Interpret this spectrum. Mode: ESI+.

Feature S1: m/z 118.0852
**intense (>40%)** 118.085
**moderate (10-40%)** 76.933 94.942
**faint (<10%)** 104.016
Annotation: The ion is C5H12NO2+. A better scan would help confirm this. tR 11.7 min.

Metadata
Organism or sample type: Escherichia coli
MS platform: maXis 4G
Sample metadata: medium: tryptic soy broth; material: culture supernatant; extract: solid-phase extraction, methanol eluate
Data set: AMG Bloom Attack
